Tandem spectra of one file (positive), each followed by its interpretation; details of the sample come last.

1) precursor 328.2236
55.0548 [150] 69.0702 [126] 70.0655 [5405] [C4H8N+] 72.0811 [4011] [C4H10N+] 86.0965 [6269] [C5H12N+] 98.0603 [103]
116.0706 [9999] [C5H10NO2+] 169.1336 [709] [C9H17N2O+] 183.1494 [567] [C10H19N2O+] 185.1649 [6264] [C10H21N2O+] 197.1286 [599] [C10H17N2O2+] 211.1441 [231]
213.1599 [2097] [C11H21N2O2+] 215.1396 [299] 229.1548 [4868] [C11H21N2O3+] 328.2229 [839] [C16H30N3O4+ precursor]
ID: [M+H]+ of C16H29N3O4; a weak lead is Leu-Val-Pro, CC(C)CC(N)C(=O)NC(C(=O)N1CCCC1C(=O)O)C(C)C or something close to it. Class: Carboxylic acids and derivatives. Estimated probability 0.52. It comes off at 1.6 min.
Structure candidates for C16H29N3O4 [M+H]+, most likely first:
Ile-Val-Pro, CCC(C)C(N)C(=O)NC(C(=O)N1CCCC1C(=O)O)C(C)C, p=14%
Leu-Val-Pro, CC(C)CC(N)C(=O)NC(C(=O)N1CCCC1C(=O)O)C(C)C, p=6%
Val-Ile-Pro, CCC(C)C(NC(=O)C(N)C(C)C)C(=O)N1CCCC1C(=O)O, p=6%
other, p=74%

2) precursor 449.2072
56.0500 [3261] [C3H6N+] 61.0112 [421] [C2H5S+] 70.0655 [2285] [C4H8N+] 72.0811 [407] [C4H10N+] 74.0603 [795] [C3H8NO+] 86.0966 [999] [C5H12N+]
104.0529 [9999] [C4H10NS+] 116.0707 [5156] [C5H10NO2+] 130.0864 [1727] [C6H12NO2+] 141.0659 [1267] [C6H9N2O2+] 157.0971 [1056] [C7H13N2O2+] 175.1081 [1306] [C7H15N2O3+]
185.0923 [5790] [C8H13N2O3+] 203.1030 [2306] [C8H15N2O4+] 247.1112 [3454] [C10H19N2O3S+] 271.1118 [395] 279.1346 [360] 316.1331 [2331] [C13H22N3O4S+]
ID: [M+H]+ of C18H32N4O7S; a weak lead is CSCCC(NC(=O)C(NC(=O)C(N)C(C)O)C(C)O)C(=O)N1CCCC1C(=O)O or something close to it. Class: Carboxylic acids and derivatives. Estimated probability 0.56. It comes off at 1.6 min.
Structure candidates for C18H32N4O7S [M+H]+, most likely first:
CSCCC(NC(=O)C(NC(=O)C(N)C(C)O)C(C)O)C(=O)N1CCCC1C(=O)O, p=56%
other, p=44%

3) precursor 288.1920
69.0703 [469] [C5H9+] 70.0655 [205] 72.0811 [1651] [C4H10N+] 75.0556 [315] 86.0966 [9999] [C5H12N+] 118.0863 [796] [C5H12NO2+]
129.1023 [2223] [C6H13N2O+] 132.1020 [324] 143.1180 [2644] [C7H15N2O+] 157.0974 [511] [C7H13N2O2+] 171.1129 [1612] [C8H15N2O2+] 175.1075 [1127] [C7H15N2O3+]
189.1236 [132] 243.1706 [125]
ID: [M+H]+ of C13H25N3O4; a weak lead is Ile-Gly-Val, CCC(C)C(N)C(=O)NCC(=O)NC(C(=O)O)C(C)C or something close to it. Estimated probability 0.57. It comes off at 1.6 min.
Structure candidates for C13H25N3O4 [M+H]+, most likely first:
Ile-Gly-Val, CCC(C)C(N)C(=O)NCC(=O)NC(C(=O)O)C(C)C, p=57%
Leu-Gly-Val, CC(C)CC(N)C(=O)NCC(=O)NC(C(=O)O)C(C)C, p=6%
other, p=37%

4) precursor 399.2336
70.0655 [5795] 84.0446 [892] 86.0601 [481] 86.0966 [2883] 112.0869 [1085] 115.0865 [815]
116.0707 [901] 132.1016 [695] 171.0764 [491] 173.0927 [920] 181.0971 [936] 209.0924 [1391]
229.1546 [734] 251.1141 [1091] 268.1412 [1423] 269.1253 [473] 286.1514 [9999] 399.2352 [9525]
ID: Probably not a sample metabolite as such: magnesium adduct ion, MgC18H35N2O6+. Estimated probability 0.51. It comes off at 1.6 min.

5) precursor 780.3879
70.0655 [9999] [C4H8N+] 86.0600 [763] [C4H8NO+] 127.0867 [9286] [C6H11N2O+] 155.0817 [4333] [C7H11N2O2+] 169.1344 [1925] [C9H17N2O+] 171.0764 [1622] [C7H11N2O3+]
176.0534 [731] 181.1337 [776] [C10H17N2O+] 203.1039 [653] [C9H11N6+] 268.1313 [1130] [C13H14N7+] 307.0698 [688] [C13H7N8O2+] 581.2380 [797]
658.2037 [667]
ID: Best ion formula, uncertain: C34H54N9O12+. Class: Polypeptides. Estimated probability 0.89. It comes off at 1.7 min.

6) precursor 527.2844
70.0655 [7089] [C4H8N+] 86.0603 [1955] [C4H8NO+] 86.0966 [959] [C5H12N+] 110.0713 [334] 127.0867 [4392] [C6H11N2O+] 129.1022 [284]
143.0815 [1188] [C6H11N2O2+] 143.1179 [729] [C7H15N2O+] 155.0818 [2313] [C7H11N2O2+] 171.0768 [2248] [C7H11N2O3+] 187.1080 [9999] [C8H15N2O3+] 244.1299 [1443] [C10H18N3O4+]
268.1293 [402] [C12H18N3O4+] 286.1388 [282] 357.1774 [5976] [C15H25N4O6+] 370.8795 [268] 373.2083 [284] 438.2315 [308]
ID: Likely formula C23H38N6O8 ([M+H]+, ion C23H39N6O8+). Estimated probability 0.87. It comes off at 1.7 min.

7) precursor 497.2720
70.0655 [5395] [C4H8N+] 78.9189 [109] 86.0965 [991] [C5H12N+] 110.0717 [124] 116.0707 [190] 127.0867 [2990] [C6H11N2O+]
133.0610 [671] [C4H9N2O3+] 152.0250 [121] 155.0816 [2483] [C7H11N2O2+] 173.0922 [135] 176.8040 [102] 212.1037 [128]
213.0870 [992] [C9H13N2O4+] 230.1139 [9999] [C9H16N3O4+] 240.1707 [227] 268.1665 [260] 432.7816 [115]
ID: [M+H]+ of C22H36N6O7; a weak lead is CCC(C)C(NC(=O)C1CCCN1C(=O)CN)C(=O)N1CCCC1C(=O)NC(CC(N)=O)C(=O)O or something close to it. Estimated probability 0.52. It comes off at 1.7 min.
Structure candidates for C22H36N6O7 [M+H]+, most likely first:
CCC(C)C(NC(=O)C1CCCN1C(=O)CN)C(=O)N1CCCC1C(=O)NC(CC(N)=O)C(=O)O, p=20%
CC(C)CC(NC(=O)C1CCCN1C(=O)CN)C(=O)N1CCCC1C(=O)NC(CC(N)=O)C(=O)O (in silico), p=6%
other, p=74%

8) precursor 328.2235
55.0547 [129] 69.0703 [123] 70.0655 [3894] [C4H8N+] 72.0811 [3845] [C4H10N+] 86.0966 [6225] [C5H12N+] 116.0707 [9999] [C5H10NO2+]
169.1337 [394] 183.1493 [264] 185.1650 [6742] [C10H21N2O+] 197.1286 [424] [C10H17N2O2+] 213.1600 [2291] [C11H21N2O2+] 215.1394 [166]
229.1549 [2942] [C11H21N2O3+] 328.2234 [497] [C16H30N3O4+ precursor]
ID: [M+H]+ of C16H29N3O4; a weak lead is Leu-Val-Pro, CC(C)CC(N)C(=O)NC(C(=O)N1CCCC1C(=O)O)C(C)C or something close to it. Estimated probability 0.52. It comes off at 1.7 min.
Structure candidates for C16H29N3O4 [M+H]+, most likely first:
Ile-Val-Pro, CCC(C)C(N)C(=O)NC(C(=O)N1CCCC1C(=O)O)C(C)C, p=10%
Val-Ile-Pro, CCC(C)C(NC(=O)C(N)C(C)C)C(=O)N1CCCC1C(=O)O, p=8%
Leu-Val-Pro, CC(C)CC(N)C(=O)NC(C(=O)N1CCCC1C(=O)O)C(C)C, p=6%
Val-Leu-Pro, CC(C)CC(NC(=O)C(N)C(C)C)C(=O)N1CCCC1C(=O)O, p=4%
other, p=72%

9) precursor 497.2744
70.0655 [6010] [C4H8N+] 86.0966 [927] [C5H12N+] 116.0706 [256] 127.0867 [2593] [C6H11N2O+] 128.1075 [108] 133.0608 [835] [C4H9N2O3+]
136.0755 [129] 155.0816 [2956] [C7H11N2O2+] 173.0934 [100] 212.1039 [134] 213.0872 [1188] [C9H13N2O4+] 230.1139 [9999] [C9H16N3O4+]
240.1709 [219] 250.1543 [182] 268.1660 [275]
ID: [M+H]+ of C22H36N6O7; a weak lead is CCC(C)C(NC(=O)C1CCCN1C(=O)CN)C(=O)N1CCCC1C(=O)NC(CC(N)=O)C(=O)O or something close to it. Estimated probability 0.52. It comes off at 1.7 min.
Structure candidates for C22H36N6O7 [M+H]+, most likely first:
CCC(C)C(NC(=O)C1CCCN1C(=O)CN)C(=O)N1CCCC1C(=O)NC(CC(N)=O)C(=O)O, p=20%
CC(C)CC(NC(=O)C1CCCN1C(=O)CN)C(=O)N1CCCC1C(=O)NC(CC(N)=O)C(=O)O (in silico), p=6%
other, p=74%

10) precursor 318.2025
60.0449 [808] [C2H6NO+] 70.0654 [750] [C4H8N+] 72.0811 [2968] [C4H10N+] 84.0446 [259] 86.0966 [4714] [C5H12N+] 87.0554 [1172] [C3H7N2O+]
114.0915 [907] [C6H12NO+] 118.0865 [446] [C5H12NO2+] 128.1072 [367] 132.1021 [782] [C6H14NO2+] 159.0774 [570] [C6H11N2O3+] 159.1131 [9999] [C7H15N2O2+]
167.0822 [469] [C8H11N2O2+] 173.1287 [6796] [C8H17N2O2+] 187.1079 [2468] [C8H15N2O3+] 201.1236 [1991] [C9H17N2O3+] 205.1185 [876] [C8H17N2O4+] 219.1347 [454] [C9H19N2O4+]
ID: [M+H]+ of C14H27N3O5; a weak lead is Ser-Val-Leu, CC(C)CC(NC(=O)C(NC(=O)C(N)CO)C(C)C)C(=O)O or something close to it. Estimated probability 0.52. It comes off at 1.7 min.
Structure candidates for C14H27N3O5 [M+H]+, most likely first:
Ser-Val-Ile, CCC(C)C(NC(=O)C(NC(=O)C(N)CO)C(C)C)C(=O)O, p=20%
Ser-Val-Leu, CC(C)CC(NC(=O)C(NC(=O)C(N)CO)C(C)C)C(=O)O, p=15%
Ser-Leu-Val, CC(C)CC(NC(=O)C(N)CO)C(=O)NC(C(=O)O)C(C)C, p=7%
other, p=58%

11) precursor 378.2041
70.0655 [8290] [C4H8N+] 72.0811 [2189] [C4H10N+] 86.0967 [1394] [C5H12N+] 104.0531 [300] 116.0707 [9999] [C5H10NO2+] 136.0759 [8612] [C8H10NO+]
150.0589 [362] 153.1024 [443] [C8H13N2O+] 169.1337 [2917] [C9H17N2O+] 197.1288 [1297] [C10H17N2O2+] 201.1065 [260] 201.1236 [281]
229.0990 [272] 229.1196 [271] 235.1445 [6201] [C13H19N2O2+] 263.1396 [1559] [C14H19N2O3+] 279.1346 [1105] [C14H19N2O4+] 378.2024 [323] [C19H28N3O5+ precursor]
ID: [M+H]+ of C19H27N3O5; a weak lead is Tyr-Val-Pro, CC(C)C(NC(=O)C(N)Cc1ccc(O)cc1)C(=O)N1CCCC1C(=O)O or something close to it. Estimated probability 0.52. It comes off at 1.7 min.
Structure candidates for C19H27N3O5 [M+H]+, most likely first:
Val-Tyr-Pro, CC(C)C(N)C(=O)NC(Cc1ccc(O)cc1)C(=O)N1CCCC1C(=O)O, p=27%
Tyr-Val-Pro, CC(C)C(NC(=O)C(N)Cc1ccc(O)cc1)C(=O)N1CCCC1C(=O)O, p=20%
other, p=53%

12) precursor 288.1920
69.0703 [473] [C5H9+] 70.0655 [173] 72.0811 [1286] [C4H10N+] 86.0966 [9999] [C5H12N+] 118.0863 [649] [C5H12NO2+] 129.1023 [1863] [C6H13N2O+]
132.1020 [246] 143.1180 [520] [C7H15N2O+] 157.0973 [412] [C7H13N2O2+] 171.1129 [1343] [C8H15N2O2+] 175.1076 [1232] [C7H15N2O3+] 243.1706 [113]
288.1961 [341]
ID: [M+H]+ of C13H25N3O4; a weak lead is Ile-Gly-Val, CCC(C)C(N)C(=O)NCC(=O)NC(C(=O)O)C(C)C or something close to it. Estimated probability 0.57. It comes off at 1.7 min.
Structure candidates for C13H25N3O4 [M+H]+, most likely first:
Ile-Gly-Val, CCC(C)C(N)C(=O)NCC(=O)NC(C(=O)O)C(C)C, p=57%
Leu-Gly-Val, CC(C)CC(N)C(=O)NCC(=O)NC(C(=O)O)C(C)C, p=6%
other, p=37%

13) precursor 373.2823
70.0655 [1021] [C4H8N+] 72.0812 [489] [C4H10N+] 84.0444 [183] 84.0810 [1949] [C5H10N+] 86.0966 [1980] [C5H12N+] 127.0864 [385]
129.1023 [9999] [C6H13N2O+] 130.0867 [155] 132.1021 [152] 147.1133 [355] 155.0816 [167] 185.0551 [208]
189.1232 [201] 197.1653 [367] 242.1866 [1367] [C12H24N3O2+] 243.1709 [280] 260.1974 [1072] [C12H26N3O3+] 373.2826 [995] [C18H37N4O4+ precursor]
ID: [M+H]+ of C18H36N4O4; a weak lead is Lys-Ile-Leu, CCC(C)C(NC(=O)C(N)CCCCN)C(=O)NC(CC(C)C)C(=O)O or something close to it. Estimated probability 0.52. It comes off at 1.7 min.

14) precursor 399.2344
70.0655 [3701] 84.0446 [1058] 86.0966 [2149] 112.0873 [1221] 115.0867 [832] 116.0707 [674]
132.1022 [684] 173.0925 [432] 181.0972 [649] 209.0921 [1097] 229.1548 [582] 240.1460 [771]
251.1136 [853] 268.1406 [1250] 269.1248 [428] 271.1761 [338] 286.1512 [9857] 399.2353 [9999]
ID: Probably not a sample metabolite as such: magnesium adduct ion, MgC18H35N2O6+. Estimated probability 0.51. It comes off at 1.8 min.

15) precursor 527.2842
70.0655 [6967] [C4H8N+] 86.0602 [2053] [C4H8NO+] 86.0965 [864] [C5H12N+] 127.0867 [5512] [C6H11N2O+] 129.1023 [326] 143.0818 [1112] [C6H11N2O2+]
143.1183 [869] [C7H15N2O+] 155.0817 [2619] [C7H11N2O2+] 171.0765 [2298] [C7H11N2O3+] 187.1079 [9999] [C8H15N2O3+] 244.1297 [1338] [C10H18N3O4+] 268.1300 [521] [C12H18N3O4+]
325.1503 [359] 357.1325 [347] 357.1772 [6635] [C15H25N4O6+] 373.2087 [325] 396.1866 [274] 527.2869 [267] [C23H39N6O8+ precursor]
ID: Likely formula C23H38N6O8 ([M+H]+, ion C23H39N6O8+). Estimated probability 0.87. It comes off at 1.8 min.

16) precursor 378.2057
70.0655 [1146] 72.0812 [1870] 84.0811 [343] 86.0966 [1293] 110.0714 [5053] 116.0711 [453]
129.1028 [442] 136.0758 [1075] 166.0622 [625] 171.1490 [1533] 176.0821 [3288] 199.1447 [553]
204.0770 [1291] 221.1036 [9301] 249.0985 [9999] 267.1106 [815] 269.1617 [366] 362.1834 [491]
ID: Small ions: 171.1490 C9H19N2O+, 136.0758 C8H10NO+, 110.0714 C5H8N3+, 86.0966 C5H12N+, 72.0812 C4H10N+, 70.0655 C4H8N+. Commonly read as 110.0714 (histidine immonium), though other structures fit. It comes off at 1.8 min.

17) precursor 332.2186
70.0656 [823] [C4H8N+] 72.0811 [2126] [C4H10N+] 74.0604 [1503] [C3H8NO+] 84.0445 [496] [C4H6NO+] 86.0966 [4658] [C5H12N+] 101.0711 [1662] [C4H9N2O+]
118.0862 [449] [C5H12NO2+] 128.1070 [790] [C7H14NO+] 129.1024 [782] [C6H13N2O+] 132.1026 [367] 142.1229 [1092] [C8H16NO+] 167.0817 [924] [C8H11N2O2+]
173.1287 [9999] [C8H17N2O2+] 187.1082 [649] [C8H15N2O3+] 187.1444 [3913] [C9H19N2O2+] 201.1235 [3237] [C9H17N2O3+] 215.1393 [2219] [C10H19N2O3+] 219.1343 [1533] [C9H19N2O4+]
ID: Likely formula C15H29N3O5 ([M+H]+, ion C15H30N3O5+). Estimated probability 1.00. It comes off at 1.8 min.
Structure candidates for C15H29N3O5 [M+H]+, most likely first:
Thr-Val-Leu, CC(C)CC(NC(=O)C(NC(=O)C(N)C(C)O)C(C)C)C(=O)O, p=20%
Thr-Val-Ile, CCC(C)C(NC(=O)C(NC(=O)C(N)C(C)O)C(C)C)C(=O)O, p=14%
other, p=66%

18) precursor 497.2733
70.0655 [5732] [C4H8N+] 86.0966 [901] [C5H12N+] 116.0708 [247] 127.0867 [2788] [C6H11N2O+] 133.0610 [900] [C4H9N2O3+] 155.0816 [2491] [C7H11N2O2+]
183.1496 [112] 213.0873 [1109] [C9H13N2O4+] 230.1139 [9999] [C9H16N3O4+] 240.1716 [180] 250.1540 [129] 268.1663 [117]
497.2735 [102] [C22H37N6O7+ precursor]
ID: [M+H]+ of C22H36N6O7; a weak lead is CCC(C)C(NC(=O)C1CCCN1C(=O)CN)C(=O)N1CCCC1C(=O)NC(CC(N)=O)C(=O)O or something close to it. Estimated probability 0.52. It comes off at 1.8 min.
Structure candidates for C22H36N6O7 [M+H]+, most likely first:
CCC(C)C(NC(=O)C1CCCN1C(=O)CN)C(=O)N1CCCC1C(=O)NC(CC(N)=O)C(=O)O, p=20%
CC(C)CC(NC(=O)C1CCCN1C(=O)CN)C(=O)N1CCCC1C(=O)NC(CC(N)=O)C(=O)O (in silico), p=6%
other, p=74%

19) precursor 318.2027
60.0449 [1033] [C2H6NO+] 70.0656 [567] [C4H8N+] 72.0811 [3401] [C4H10N+] 86.0966 [3930] [C5H12N+] 87.0555 [1265] [C3H7N2O+] 114.0914 [791] [C6H12NO+]
118.0864 [442] [C5H12NO2+] 128.1072 [261] 132.1022 [675] [C6H14NO2+] 136.0756 [249] 159.1130 [9999] [C7H15N2O2+] 173.1287 [6630] [C8H17N2O2+]
185.1649 [224] 187.1079 [2917] [C8H15N2O3+] 201.1235 [1963] [C9H17N2O3+] 205.1181 [565] [C8H17N2O4+] 219.1344 [669] [C9H19N2O4+] 277.1188 [396]
ID: [M+H]+ of C14H27N3O5; a weak lead is Ser-Val-Leu, CC(C)CC(NC(=O)C(NC(=O)C(N)CO)C(C)C)C(=O)O or something close to it. Estimated probability 0.52. It comes off at 1.8 min.
Structure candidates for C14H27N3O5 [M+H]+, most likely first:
Ser-Val-Ile, CCC(C)C(NC(=O)C(NC(=O)C(N)CO)C(C)C)C(=O)O, p=20%
Ser-Val-Leu, CC(C)CC(NC(=O)C(NC(=O)C(N)CO)C(C)C)C(=O)O, p=15%
Ser-Leu-Val, CC(C)CC(NC(=O)C(N)CO)C(=O)NC(C(=O)O)C(C)C, p=7%
other, p=58%

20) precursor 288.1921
69.0703 [513] [C5H9+] 72.0811 [944] [C4H10N+] 86.0966 [9999] [C5H12N+] 118.0863 [674] [C5H12NO2+] 129.1023 [1255] [C6H13N2O+] 143.1180 [500] [C7H15N2O+]
157.0973 [237] 171.1129 [1384] [C8H15N2O2+] 175.1078 [1233] [C7H15N2O3+] 243.1705 [110] 288.1917 [260] [C13H26N3O4+ precursor]
ID: [M+H]+ of C13H25N3O4; a weak lead is Ile-Gly-Val, CCC(C)C(N)C(=O)NCC(=O)NC(C(=O)O)C(C)C or something close to it. Estimated probability 0.57. It comes off at 1.8 min.
Structure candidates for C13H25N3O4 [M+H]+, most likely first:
Ile-Gly-Val, CCC(C)C(N)C(=O)NCC(=O)NC(C(=O)O)C(C)C, p=57%
Leu-Gly-Val, CC(C)CC(N)C(=O)NCC(=O)NC(C(=O)O)C(C)C, p=6%
other, p=37%

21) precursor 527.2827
70.0655 [4270] [C4H8N+] 86.0601 [1416] [C4H8NO+] 86.0965 [1042] [C5H12N+] 127.0867 [1283] [C6H11N2O+] 143.0817 [565] [C6H11N2O2+] 143.1180 [759] [C7H15N2O+]
155.0818 [1174] [C7H11N2O2+] 171.0767 [2031] [C7H11N2O3+] 187.1079 [9999] [C8H15N2O3+] 197.1293 [288] 244.1295 [1157] [C10H18N3O4+] 268.1304 [284]
286.1788 [237] 318.8092 [217] 357.1331 [366] 357.1773 [6513] [C15H25N4O6+] 501.2074 [195] 520.1291 [217]
ID: Likely formula C23H38N6O8 ([M+H]+, ion C23H39N6O8+). Estimated probability 0.87. It comes off at 1.9 min.

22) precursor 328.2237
55.0548 [195] 70.0655 [8339] [C4H8N+] 72.0811 [4697] [C4H10N+] 86.0966 [5307] [C5H12N+] 98.0600 [115] 116.0707 [9999] [C5H10NO2+]
132.1018 [107] 169.1336 [1820] [C9H17N2O+] 183.1494 [712] [C10H19N2O+] 185.1650 [5722] [C10H21N2O+] 197.1286 [1221] [C10H17N2O2+] 211.1443 [326]
213.1600 [2070] [C11H21N2O2+] 215.1394 [713] [C10H19N2O3+] 229.1549 [6977] [C11H21N2O3+] 231.1709 [107] 328.2234 [1280] [C16H30N3O4+ precursor]
ID: [M+H]+ of C16H29N3O4; a weak lead is Leu-Val-Pro, CC(C)CC(N)C(=O)NC(C(=O)N1CCCC1C(=O)O)C(C)C or something close to it. Estimated probability 0.52. It comes off at 1.9 min.
Structure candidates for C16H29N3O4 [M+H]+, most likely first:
Ile-Val-Pro, CCC(C)C(N)C(=O)NC(C(=O)N1CCCC1C(=O)O)C(C)C, p=14%
Leu-Val-Pro, CC(C)CC(N)C(=O)NC(C(=O)N1CCCC1C(=O)O)C(C)C, p=6%
Val-Ile-Pro, CCC(C)C(NC(=O)C(N)C(C)C)C(=O)N1CCCC1C(=O)O, p=6%
other, p=74%

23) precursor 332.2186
56.0500 [454] [C3H6N+] 70.0656 [662] [C4H8N+] 72.0812 [2311] [C4H10N+] 74.0604 [1532] [C3H8NO+] 84.0446 [348] 86.0966 [3515] [C5H12N+]
90.0550 [411] [C3H8NO2+] 101.0711 [1233] [C4H9N2O+] 128.1070 [920] [C7H14NO+] 129.1022 [499] [C6H13N2O+] 142.1229 [769] [C8H16NO+] 155.1180 [328]
167.0816 [1125] [C8H11N2O2+] 173.1287 [9999] [C8H17N2O2+] 187.1443 [1688] [C9H19N2O2+] 201.1235 [2942] [C9H17N2O3+] 215.1394 [1296] [C10H19N2O3+] 219.1341 [1004] [C9H19N2O4+]
ID: Likely formula C15H29N3O5 ([M+H]+, ion C15H30N3O5+). Estimated probability 1.00. It comes off at 1.9 min.
Structure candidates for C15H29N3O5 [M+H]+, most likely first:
Thr-Val-Leu, CC(C)CC(NC(=O)C(NC(=O)C(N)C(C)O)C(C)C)C(=O)O, p=20%
Thr-Val-Ile, CCC(C)C(NC(=O)C(NC(=O)C(N)C(C)O)C(C)C)C(=O)O, p=14%
other, p=66%

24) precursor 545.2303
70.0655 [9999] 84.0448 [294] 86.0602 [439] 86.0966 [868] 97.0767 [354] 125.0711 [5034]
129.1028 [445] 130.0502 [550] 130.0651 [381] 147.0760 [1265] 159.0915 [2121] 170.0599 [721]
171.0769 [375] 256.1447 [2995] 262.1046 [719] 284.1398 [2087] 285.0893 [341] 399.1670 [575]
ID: Small ions: 159.0915 C10H11N2+, 147.0760 C5H11N2O3+, 130.0502 C5H8NO3+, 125.0711 C6H9N2O+, 86.0966 C5H12N+, 70.0655 C4H8N+. Commonly read as 159.0915 (tryptophan immonium), 70.0655 (proline immonium), though other structures fit. Ranked ion formulas (unconfirmed): C19H37N4O14+ (score 0.31, explains 94%). It comes off at 1.9 min.

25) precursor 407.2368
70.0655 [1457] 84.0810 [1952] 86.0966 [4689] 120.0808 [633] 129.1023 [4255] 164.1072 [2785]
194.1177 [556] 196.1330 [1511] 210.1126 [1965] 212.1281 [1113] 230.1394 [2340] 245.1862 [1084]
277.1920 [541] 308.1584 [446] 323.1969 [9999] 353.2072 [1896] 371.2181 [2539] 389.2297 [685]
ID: Small ions: 164.1072 C10H14NO+, 129.1023 C6H13N2O+, 120.0808 C8H10N+, 86.0966 C5H12N+, 84.0810 C5H10N+, 70.0655 C4H8N+. Commonly read as 86.0966 (leucine or isoleucine immonium), 84.0810 (lysine or pipecolate immonium), though other structures fit. It comes off at 1.9 min.

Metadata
Species: Bacteroides thetaiotaomicron
Instrument: Q Exactive
Preparation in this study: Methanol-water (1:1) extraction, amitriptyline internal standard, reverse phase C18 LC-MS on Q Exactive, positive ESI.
Strain: VPI-5482
Time: 6 h
Dose: 10 uL
Method: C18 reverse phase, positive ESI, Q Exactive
Medium: diluted BHI
Treatment: none (BHI only)
Material: culture supernatant
Setting: anaerobic
Extract: methanol-water (1:1)
Study: Bacteroides thetaiotaomicron
MassIVE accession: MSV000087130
